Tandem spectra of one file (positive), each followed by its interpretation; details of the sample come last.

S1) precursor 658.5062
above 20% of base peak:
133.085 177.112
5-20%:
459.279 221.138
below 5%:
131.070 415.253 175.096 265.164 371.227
Ion C33H72NO11+, likely [M+NH4]+ of C33H68O11; structure open. Eluted at 7.2 min.
Structure candidates for C33H68O11 [M+NH4]+, most likely first: CCCCCCCCCCCC(C)OCCOCCOCCOCCOCCOCCOCCOCCOCCOCCO: 0.13; C13-Alcohol-10-ethoxylate, CCCCCCCCCCCCCOCCOCCOCCOCCOCCOCCOCCOCCOCCOCCO: 0.11; something else: 0.76
Assigned peaks: 459.279 = C20H43O11+ (C13H29N lost); 221.138 = C10H21O5+; 177.112 = C8H17O4+; 133.085 = C6H13O3+; 131.070 = C6H11O3+

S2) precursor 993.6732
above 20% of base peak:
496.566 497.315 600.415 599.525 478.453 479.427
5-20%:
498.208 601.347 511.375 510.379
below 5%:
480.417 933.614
Tentative composition C48H101N2O14P2+. What was isolated is the M+2 isotope of that ion. Eluted at 7.4 min.

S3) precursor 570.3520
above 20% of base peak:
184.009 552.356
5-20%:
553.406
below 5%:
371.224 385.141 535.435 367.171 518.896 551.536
Ion formula C30H53NO7P+; adduct and structure open. This scan alone may not settle the call. Much of the strong signal is not assigned to this ion. Eluted at 6.7 min.

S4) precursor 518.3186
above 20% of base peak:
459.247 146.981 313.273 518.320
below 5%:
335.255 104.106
A weak lead: LPC 16:0, C24H50NO7P, [M+Na]+. Eluted at 7.1 min.
Assigned peaks: 518.320 = C24H50NNaO7P+ precursor; 459.247 = C21H41NaO7P+ (C3H9N lost); 313.273 = C19H37O3+; 146.981 = C2H5NaO4P+

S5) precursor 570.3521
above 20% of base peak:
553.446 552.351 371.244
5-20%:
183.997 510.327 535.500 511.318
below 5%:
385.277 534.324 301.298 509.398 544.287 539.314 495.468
Ion formula C30H53NO7P+; adduct and structure open. This scan alone may not settle the call. Much of the strong signal is not assigned to this ion. Eluted at 7.3 min.

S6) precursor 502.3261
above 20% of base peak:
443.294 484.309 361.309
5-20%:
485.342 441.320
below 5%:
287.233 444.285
Tentative composition C26H49NO6P+. This scan alone may not settle the call. Eluted at 6.8 min.

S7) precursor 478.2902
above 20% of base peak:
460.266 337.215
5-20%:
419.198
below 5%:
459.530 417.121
Ion formula C23H45NO7P+; adduct and structure open. This scan alone may not settle the call. Much of the strong signal is not assigned to this ion. Eluted at 7.0 min.

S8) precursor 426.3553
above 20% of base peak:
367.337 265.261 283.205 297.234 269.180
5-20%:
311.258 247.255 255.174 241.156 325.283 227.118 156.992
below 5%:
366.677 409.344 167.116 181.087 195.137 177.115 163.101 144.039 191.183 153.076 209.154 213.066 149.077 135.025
Tentative composition C25H48NO4+. Eluted at 7.3 min.

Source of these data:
Mass spectrometer: LTQ Velos ETD
Run type: pooled QC
Method: LC-MS/MS lipidomics positive mode
Title: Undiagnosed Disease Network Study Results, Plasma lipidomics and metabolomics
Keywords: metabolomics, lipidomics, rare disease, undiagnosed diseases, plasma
